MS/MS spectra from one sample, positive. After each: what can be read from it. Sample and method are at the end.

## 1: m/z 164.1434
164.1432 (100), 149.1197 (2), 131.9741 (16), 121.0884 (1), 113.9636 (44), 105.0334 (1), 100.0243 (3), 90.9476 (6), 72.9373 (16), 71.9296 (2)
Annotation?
Likely inorganic or metal-containing ion. Confidence 0.80. RT 635 s.

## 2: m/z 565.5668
351.9488 (7), 327.3368 (14, C20H43N2O+), 310.3089 (100), 309.3256 (31, C20H41N2+), 299.3052 (28, C18H39N2O+), 282.2792 (84, C18H36NO+), 281.2941 (29, C18H37N2+), 126.8717 (6), 117.0496 (6)
Annotation?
Composition C36H73N2O2+; not identified further. Confidence 1.00. RT 658 s.

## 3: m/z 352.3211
335.2939 (71, C22H39O2+), 123.1165 (30, C9H15+), 109.1011 (60, C8H13+), 97.1012 (19, C7H13+), 95.0855 (97, C7H11+), 83.0856 (29, C6H11+), 81.0700 (100, C6H9+), 69.0702 (23, C5H9+), 67.0545 (57, C5H7+), 57.0703 (17, C4H9+)
Identity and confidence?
Ion C22H42NO2+, likely [M+NH4]+ of C22H38O2; structure open. Confidence 0.76. RT 642 s.

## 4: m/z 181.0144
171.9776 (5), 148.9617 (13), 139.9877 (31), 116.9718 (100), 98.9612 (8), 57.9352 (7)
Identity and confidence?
Likely inorganic or metal-containing ion. Confidence 0.80. RT 666 s.

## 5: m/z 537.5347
300.7027 (4), 299.3059 (26, C18H39N2O+), 283.2827 (16), 282.3082 (5), 282.2784 (100, C18H36NO+), 281.2941 (30, C18H37N2+), 191.0865 (4), 79.9201 (3), 79.0312 (3)
Which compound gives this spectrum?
[M+H]+ of C34H68N2O2; a weak lead is N-[2-(hexadecanoylamino)ethyl]hexadecanamide, CCCCCCCCCCCCCCCC(=O)NCCNC(=O)CCCCCCCCCCCCCCC or something close to it. Confidence 0.51. RT 644 s.
Structure candidates for C34H68N2O2 [M+H]+, most likely first: 0.39 N-[2-(hexadecanoylamino)ethyl]hexadecanamide, CCCCCCCCCCCCCCCC(=O)NCCNC(=O)CCCCCCCCCCCCCCC; 0.61 not listed

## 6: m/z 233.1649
233.1651 (100, precursor), 190.1600 (3, C13H20N+), 174.1276 (22, C12H16N+), 168.9461 (12), 162.1276 (5, C11H16N+), 150.9363 (9), 148.1117 (17, C10H14N+), 93.0700 (2, C7H9+), 73.0286 (2)
What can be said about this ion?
Ion C14H21N2O+, likely [M+H]+ of C14H20N2O; structure open. Confidence 0.76. RT 638 s.

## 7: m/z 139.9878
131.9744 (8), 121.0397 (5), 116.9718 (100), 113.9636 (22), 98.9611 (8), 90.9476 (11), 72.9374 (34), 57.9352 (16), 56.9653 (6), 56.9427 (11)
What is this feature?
Likely inorganic or metal-containing ion. Confidence 0.80. RT 637 s.

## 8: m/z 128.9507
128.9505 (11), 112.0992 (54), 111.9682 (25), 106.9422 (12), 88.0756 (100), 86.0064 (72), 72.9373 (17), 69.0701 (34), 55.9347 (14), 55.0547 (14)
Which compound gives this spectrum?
Probably not a sample metabolite as such: iron adduct ion, FeC2H3NO2+. This scan alone may not settle the call. Confidence 0.95. RT 640 s.

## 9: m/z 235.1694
235.1684 (100, precursor), 217.1938 (1), 211.9410 (1), 179.1065 (30, C11H15O2+), 176.1428 (1), 148.9763 (1), 123.0434 (2, C7H7O2+), 109.1009 (1), 95.0852 (1, C7H11+), 57.0703 (24, C4H9+)
Which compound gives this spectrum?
[M+H]+ of C15H22O2; a weak lead is 3,5-Ditert-butyl-4-hydroxybenzaldehyde, CC(C)(C)c1cc(C=O)cc(C(C)(C)C)c1O or something close to it. Confidence 0.58. RT 633 s.
Structure candidates for C15H22O2 [M+H]+, most likely first: 0.46 3,5-Ditert-butyl-4-hydroxybenzaldehyde, CC(C)(C)c1cc(C=O)cc(C(C)(C)C)c1O; 0.06 3,5-Di-tert-butylsalicylaldehyde, CC(C)(C)c1cc(C=O)c(O)c(C(C)(C)C)c1; 0.48 not listed

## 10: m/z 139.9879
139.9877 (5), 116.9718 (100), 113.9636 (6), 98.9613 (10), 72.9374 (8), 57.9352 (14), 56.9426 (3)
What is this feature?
Likely inorganic or metal-containing ion. Confidence 0.80. RT 658 s.

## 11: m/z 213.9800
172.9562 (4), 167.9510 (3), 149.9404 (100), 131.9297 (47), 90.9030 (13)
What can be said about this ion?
Likely inorganic or metal-containing ion. Confidence 0.80. RT 666 s.

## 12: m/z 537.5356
299.3057 (16, C18H39N2O+), 283.2837 (4), 282.3078 (4), 282.2786 (100, C18H36NO+), 281.2950 (29, C18H37N2+), 144.0303 (3), 135.1444 (3)
Best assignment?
[M+H]+ of C34H68N2O2; a weak lead is N-[2-(hexadecanoylamino)ethyl]hexadecanamide, CCCCCCCCCCCCCCCC(=O)NCCNC(=O)CCCCCCCCCCCCCCC or something close to it. Confidence 0.50. RT 664 s.
Structure candidates for C34H68N2O2 [M+H]+, most likely first: 0.39 N-[2-(hexadecanoylamino)ethyl]hexadecanamide, CCCCCCCCCCCCCCCC(=O)NCCNC(=O)CCCCCCCCCCCCCCC; 0.61 not listed

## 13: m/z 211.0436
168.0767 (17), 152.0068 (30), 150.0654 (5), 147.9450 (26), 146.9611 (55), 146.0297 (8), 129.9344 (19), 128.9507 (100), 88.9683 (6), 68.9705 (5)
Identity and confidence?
Likely inorganic or metal-containing ion. Confidence 0.80. RT 649 s.

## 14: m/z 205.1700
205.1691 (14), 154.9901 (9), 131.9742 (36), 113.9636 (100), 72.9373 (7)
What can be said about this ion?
Ion formula probably C13H21N2+. Another ion of the same compound would help confirm this. Some main peaks are unassigned, so the spectrum may be mixed. RT 642 s.

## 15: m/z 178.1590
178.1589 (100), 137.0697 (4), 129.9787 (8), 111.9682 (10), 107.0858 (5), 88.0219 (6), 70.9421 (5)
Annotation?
Ion formula probably C12H20N+. This scan alone may not settle the call. RT 668 s.

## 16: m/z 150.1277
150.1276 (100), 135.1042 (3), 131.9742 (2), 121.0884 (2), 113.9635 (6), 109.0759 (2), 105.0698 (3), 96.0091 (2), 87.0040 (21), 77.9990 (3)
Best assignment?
Composition C10H16N+; not identified further. RT 631 s.

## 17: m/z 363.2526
344.9654 (9), 293.0865 (8), 149.0234 (78, C8H5O3+), 64.9395 (7), 62.9962 (7), 57.0703 (100, C4H9+)
Annotation?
[M+H]+ of C22H34O4; a weak lead is Diheptyl phthalate, CCCCCCCOC(=O)c1ccccc1C(=O)OCCCCCCC or something close to it. Confidence 0.61. RT 649 s.
Structure candidates for C22H34O4 [M+H]+, most likely first: 0.28 Diisoheptyl phthalate, CC(C)CCCCOC(=O)c1ccccc1C(=O)OCCCCC(C)C; 0.20 Diheptyl phthalate, CCCCCCCOC(=O)c1ccccc1C(=O)OCCCCCCC; 0.52 not listed

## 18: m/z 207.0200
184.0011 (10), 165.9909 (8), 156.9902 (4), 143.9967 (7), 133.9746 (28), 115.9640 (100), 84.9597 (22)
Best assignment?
Likely inorganic or metal-containing ion. Confidence 0.80. RT 664 s.

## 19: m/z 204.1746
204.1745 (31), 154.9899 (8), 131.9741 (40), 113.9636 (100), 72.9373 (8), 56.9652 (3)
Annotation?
Ion formula probably C14H22N+. This spectrum alone may not be enough to confirm it. Some main peaks are unassigned, so the spectrum may be mixed. RT 643 s.

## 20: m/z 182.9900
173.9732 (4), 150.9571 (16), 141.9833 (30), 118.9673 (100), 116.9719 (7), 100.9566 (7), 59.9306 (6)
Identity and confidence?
Likely inorganic or metal-containing ion. Confidence 0.80. RT 663 s.

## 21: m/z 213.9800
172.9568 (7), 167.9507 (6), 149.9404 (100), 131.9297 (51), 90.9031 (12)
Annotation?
Likely inorganic or metal-containing ion. Confidence 0.80. RT 634 s.

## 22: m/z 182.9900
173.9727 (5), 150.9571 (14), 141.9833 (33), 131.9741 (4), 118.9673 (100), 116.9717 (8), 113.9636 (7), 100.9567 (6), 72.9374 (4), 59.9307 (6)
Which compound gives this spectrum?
Likely inorganic or metal-containing ion. Confidence 0.80. RT 643 s.

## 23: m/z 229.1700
229.1698 (100, precursor), 218.0239 (3), 97.9914 (2), 77.8957 (3), 58.0656 (13, C3H8N+)
Best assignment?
Ion C15H21N2+, likely [M+H]+ of C15H20N2; structure open. Confidence 0.86. RT 645 s.

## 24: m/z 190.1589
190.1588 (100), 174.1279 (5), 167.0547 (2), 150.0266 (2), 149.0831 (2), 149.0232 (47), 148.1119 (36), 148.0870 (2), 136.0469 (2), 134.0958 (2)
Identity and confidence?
Composition C13H20N+; not identified further. RT 633 s.

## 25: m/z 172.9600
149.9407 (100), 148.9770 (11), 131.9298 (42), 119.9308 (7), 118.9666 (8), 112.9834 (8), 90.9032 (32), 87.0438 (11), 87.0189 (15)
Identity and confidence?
Likely inorganic or metal-containing ion. Confidence 0.80. RT 674 s.

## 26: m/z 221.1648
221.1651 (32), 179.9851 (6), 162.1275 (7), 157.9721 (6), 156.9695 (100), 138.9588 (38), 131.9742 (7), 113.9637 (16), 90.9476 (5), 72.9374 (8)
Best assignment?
Likely inorganic or metal-containing ion. Confidence 0.80. RT 638 s.

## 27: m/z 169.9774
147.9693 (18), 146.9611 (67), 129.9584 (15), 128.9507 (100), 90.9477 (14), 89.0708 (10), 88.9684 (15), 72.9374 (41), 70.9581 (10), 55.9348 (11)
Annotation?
Likely inorganic or metal-containing ion. Confidence 0.80. RT 670 s.

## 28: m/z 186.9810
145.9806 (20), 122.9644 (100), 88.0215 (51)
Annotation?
Likely inorganic or metal-containing ion. This scan alone may not settle the call. Confidence 0.78. RT 663 s.

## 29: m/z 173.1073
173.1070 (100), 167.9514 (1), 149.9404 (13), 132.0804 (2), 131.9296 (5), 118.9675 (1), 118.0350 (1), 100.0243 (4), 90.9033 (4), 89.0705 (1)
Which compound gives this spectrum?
Likely inorganic or metal-containing ion. This scan alone may not settle the call. Confidence 0.78. RT 652 s.

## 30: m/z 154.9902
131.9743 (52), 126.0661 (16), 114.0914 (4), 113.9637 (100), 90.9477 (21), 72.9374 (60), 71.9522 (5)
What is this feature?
Likely inorganic or metal-containing ion. Confidence 0.80. RT 660 s.

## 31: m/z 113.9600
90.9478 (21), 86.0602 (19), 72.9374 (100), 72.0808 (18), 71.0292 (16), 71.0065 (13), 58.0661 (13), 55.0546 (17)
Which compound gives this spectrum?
Likely inorganic or metal-containing ion. Confidence 0.80. RT 661 s.

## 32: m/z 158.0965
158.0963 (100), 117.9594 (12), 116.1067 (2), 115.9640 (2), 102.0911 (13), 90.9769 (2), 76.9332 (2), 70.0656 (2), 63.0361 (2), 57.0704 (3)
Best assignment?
Likely inorganic or metal-containing ion. This scan alone may not settle the call. Confidence 0.78. RT 644 s.

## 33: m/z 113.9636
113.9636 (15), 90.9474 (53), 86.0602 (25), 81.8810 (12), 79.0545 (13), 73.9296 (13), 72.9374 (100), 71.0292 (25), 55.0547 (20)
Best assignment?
Probably not a sample metabolite as such: iron adduct ion, FeC2H4NO+. Confidence 0.97. RT 651 s.

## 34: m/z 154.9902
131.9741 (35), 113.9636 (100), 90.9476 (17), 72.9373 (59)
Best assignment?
Likely inorganic or metal-containing ion. Confidence 0.80. RT 635 s.

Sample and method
Mass spectrometer: Q Exactive
Study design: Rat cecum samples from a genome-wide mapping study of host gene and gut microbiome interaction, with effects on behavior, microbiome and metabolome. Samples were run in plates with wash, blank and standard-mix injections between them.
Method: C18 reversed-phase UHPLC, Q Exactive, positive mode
Run type: blank
Study: SEED - Rat Cecum
Tags: SEED, CMI, rat, cecum
